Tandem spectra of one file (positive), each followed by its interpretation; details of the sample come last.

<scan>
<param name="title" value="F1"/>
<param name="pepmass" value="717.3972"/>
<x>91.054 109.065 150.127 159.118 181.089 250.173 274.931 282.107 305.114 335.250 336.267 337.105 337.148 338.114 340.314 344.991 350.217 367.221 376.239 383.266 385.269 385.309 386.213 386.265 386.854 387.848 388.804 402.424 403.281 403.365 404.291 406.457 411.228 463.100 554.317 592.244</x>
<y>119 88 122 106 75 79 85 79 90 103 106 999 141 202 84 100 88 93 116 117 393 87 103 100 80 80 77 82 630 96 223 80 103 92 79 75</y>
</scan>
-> Low-mass fragments fit 159.118 C12H15+, 91.054 C7H7+. No confident formula. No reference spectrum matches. Retention time: 475 s.

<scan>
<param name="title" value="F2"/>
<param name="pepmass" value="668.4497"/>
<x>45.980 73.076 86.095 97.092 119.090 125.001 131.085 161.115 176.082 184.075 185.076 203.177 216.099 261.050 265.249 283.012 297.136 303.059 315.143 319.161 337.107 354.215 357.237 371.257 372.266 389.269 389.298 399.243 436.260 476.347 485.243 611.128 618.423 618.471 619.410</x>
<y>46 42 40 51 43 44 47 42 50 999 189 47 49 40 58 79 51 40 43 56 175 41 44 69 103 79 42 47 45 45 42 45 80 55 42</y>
<ion>"" "" "C5H12N+" "" "" "C2H6O4P+" "C10H11+" "" "" "" "" "" "C6H19NO5P+" "C10H14O6P+" "" "" "" "" "C15H23O7+" "" "" "" "C16H38O6P+" "C17H40O6P+" "C20H39NO3P+" "" "" "" "" "C25H51NO5P+" "" "" "" "" ""</ion>
</scan>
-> Ion formula probably C33H67NO10P+. (p = 0.58). Retention time: 415 s.

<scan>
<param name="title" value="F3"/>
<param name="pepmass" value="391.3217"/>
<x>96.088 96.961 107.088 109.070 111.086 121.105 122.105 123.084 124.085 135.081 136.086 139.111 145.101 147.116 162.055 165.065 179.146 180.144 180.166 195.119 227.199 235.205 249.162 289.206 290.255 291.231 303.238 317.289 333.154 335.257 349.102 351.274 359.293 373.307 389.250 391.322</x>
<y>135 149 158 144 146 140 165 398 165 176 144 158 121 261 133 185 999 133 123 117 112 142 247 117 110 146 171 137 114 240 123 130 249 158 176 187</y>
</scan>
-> Ion formula probably C25H43O3+. A better scan would help confirm this. Much of the strong signal is not assigned to this ion. Retention time: 510 s.

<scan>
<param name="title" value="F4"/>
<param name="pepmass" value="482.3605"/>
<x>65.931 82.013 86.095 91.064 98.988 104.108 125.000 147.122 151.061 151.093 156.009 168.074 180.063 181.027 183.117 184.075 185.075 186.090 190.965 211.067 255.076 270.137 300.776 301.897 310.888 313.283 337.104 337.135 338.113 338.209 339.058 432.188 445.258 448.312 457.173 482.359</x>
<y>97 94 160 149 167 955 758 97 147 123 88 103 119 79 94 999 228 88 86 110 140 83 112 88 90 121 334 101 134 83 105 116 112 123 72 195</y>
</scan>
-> Low-mass fragments fit 104.108 C5H14NO+, 86.095 C5H12N+. Possible markers: 104.108 (choline). No confident formula. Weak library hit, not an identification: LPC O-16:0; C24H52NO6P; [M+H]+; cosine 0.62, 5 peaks. Retention time: 426 s.

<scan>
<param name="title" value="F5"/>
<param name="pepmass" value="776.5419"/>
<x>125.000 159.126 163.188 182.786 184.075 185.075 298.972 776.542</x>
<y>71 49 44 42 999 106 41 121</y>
<ion>"C2H6O4P+" "" "" "" "" "" "" "precursor"</ion>
</scan>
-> Ion formula probably C41H79NO10P+. (p = 0.83). Retention time: 520 s.

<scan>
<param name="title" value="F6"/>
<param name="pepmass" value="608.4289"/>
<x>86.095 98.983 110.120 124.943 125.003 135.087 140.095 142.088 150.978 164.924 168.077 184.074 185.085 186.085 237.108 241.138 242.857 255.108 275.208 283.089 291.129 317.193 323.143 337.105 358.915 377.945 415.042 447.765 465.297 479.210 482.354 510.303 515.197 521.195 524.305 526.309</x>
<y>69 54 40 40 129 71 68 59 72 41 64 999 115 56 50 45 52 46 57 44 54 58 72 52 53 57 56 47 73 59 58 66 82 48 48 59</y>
<ion>"C5H12N+" "H4O4P+" "" "" "" "" "" "" "" "" "" "" "" "" "" "" "" "" "" "" "" "" "" "" "" "" "" "" "C23H46O7P+" "" "" "" "" "" "" ""</ion>
</scan>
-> Likely the lipid PC 23:0 (C31H62NO8P, [M+H]+). (p = 0.75). Retention time: 429 s.

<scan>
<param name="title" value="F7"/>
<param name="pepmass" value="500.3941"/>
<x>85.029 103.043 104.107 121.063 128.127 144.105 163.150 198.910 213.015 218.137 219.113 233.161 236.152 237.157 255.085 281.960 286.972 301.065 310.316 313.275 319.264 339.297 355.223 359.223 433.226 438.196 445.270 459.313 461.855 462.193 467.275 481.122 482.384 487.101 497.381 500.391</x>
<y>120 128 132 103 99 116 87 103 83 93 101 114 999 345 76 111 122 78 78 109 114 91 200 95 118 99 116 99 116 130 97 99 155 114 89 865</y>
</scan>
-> Ion formula probably C28H54NO6+. Much of the strong signal is not assigned to this ion. Retention time: 409 s.

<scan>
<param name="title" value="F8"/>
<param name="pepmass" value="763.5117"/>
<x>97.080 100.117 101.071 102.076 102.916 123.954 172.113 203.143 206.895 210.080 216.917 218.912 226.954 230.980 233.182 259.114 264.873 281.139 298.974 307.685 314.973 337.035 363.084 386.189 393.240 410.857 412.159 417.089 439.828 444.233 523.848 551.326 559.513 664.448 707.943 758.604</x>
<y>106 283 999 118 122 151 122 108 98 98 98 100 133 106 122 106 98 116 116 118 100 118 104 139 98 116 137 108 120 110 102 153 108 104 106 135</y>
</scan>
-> Low-mass fragments fit 172.113 C12H14N+, 101.071 C4H9N2O+. No confident formula. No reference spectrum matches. Retention time: 665 s.

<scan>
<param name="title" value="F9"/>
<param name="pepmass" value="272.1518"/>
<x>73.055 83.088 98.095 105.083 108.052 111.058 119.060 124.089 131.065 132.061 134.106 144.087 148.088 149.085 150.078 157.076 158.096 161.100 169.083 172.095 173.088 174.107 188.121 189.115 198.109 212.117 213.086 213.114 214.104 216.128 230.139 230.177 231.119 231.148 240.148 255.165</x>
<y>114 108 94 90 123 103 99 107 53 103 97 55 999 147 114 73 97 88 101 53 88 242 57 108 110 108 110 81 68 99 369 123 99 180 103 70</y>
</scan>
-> Low-mass fragments fit 98.095 C6H12N+. No confident formula. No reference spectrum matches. Retention time: 735 s.

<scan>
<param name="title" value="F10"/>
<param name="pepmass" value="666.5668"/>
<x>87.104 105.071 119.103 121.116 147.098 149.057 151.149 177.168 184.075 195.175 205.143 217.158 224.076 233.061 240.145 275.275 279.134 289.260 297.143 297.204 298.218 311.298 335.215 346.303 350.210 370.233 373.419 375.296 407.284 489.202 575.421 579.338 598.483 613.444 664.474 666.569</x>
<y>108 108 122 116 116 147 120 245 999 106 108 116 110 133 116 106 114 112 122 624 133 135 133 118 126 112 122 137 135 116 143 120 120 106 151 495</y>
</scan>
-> Low-mass fragments fit 151.149 C11H19+, 105.071 C8H9+. No confident formula. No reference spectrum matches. Retention time: 532 s.

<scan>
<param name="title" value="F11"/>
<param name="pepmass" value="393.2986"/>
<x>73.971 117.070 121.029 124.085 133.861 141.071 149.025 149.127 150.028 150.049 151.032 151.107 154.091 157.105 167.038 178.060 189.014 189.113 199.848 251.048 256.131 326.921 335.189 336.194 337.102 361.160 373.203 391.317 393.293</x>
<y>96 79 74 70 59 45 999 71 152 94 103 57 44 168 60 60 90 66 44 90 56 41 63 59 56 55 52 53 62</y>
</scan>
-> Low-mass fragments fit 149.127 C6H17N2O2+, 117.070 C9H9+. No confident formula. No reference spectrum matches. Retention time: 541 s.

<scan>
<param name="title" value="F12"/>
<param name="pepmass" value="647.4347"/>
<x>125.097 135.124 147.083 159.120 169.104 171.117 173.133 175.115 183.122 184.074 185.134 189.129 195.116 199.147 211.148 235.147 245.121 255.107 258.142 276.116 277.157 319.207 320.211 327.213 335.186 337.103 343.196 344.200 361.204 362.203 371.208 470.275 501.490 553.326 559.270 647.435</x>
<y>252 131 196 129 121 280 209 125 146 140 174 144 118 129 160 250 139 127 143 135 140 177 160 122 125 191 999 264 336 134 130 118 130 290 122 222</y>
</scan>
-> Low-mass fragments fit 173.133 C13H17+, 171.117 C13H15+. No confident formula. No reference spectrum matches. Retention time: 467 s.

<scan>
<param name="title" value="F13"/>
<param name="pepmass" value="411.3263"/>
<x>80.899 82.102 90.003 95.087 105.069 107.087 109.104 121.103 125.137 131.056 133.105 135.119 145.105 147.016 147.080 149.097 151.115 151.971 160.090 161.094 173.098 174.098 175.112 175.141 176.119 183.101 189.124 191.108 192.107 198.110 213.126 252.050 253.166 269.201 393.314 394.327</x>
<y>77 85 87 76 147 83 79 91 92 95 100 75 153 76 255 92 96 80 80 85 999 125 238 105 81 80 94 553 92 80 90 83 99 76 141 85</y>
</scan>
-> Ion formula probably C28H43O2+. This spectrum alone may not be enough to confirm it. Much of the strong signal is not assigned to this ion. Retention time: 493 s.

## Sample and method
Species: Porites
Instrument: maXis
Study design: Coral (Porites) samples were collected to allow 3D visualization of the coral metabolome.
This injection: material: coral tissue
Project: 3D Coral Metabolomics
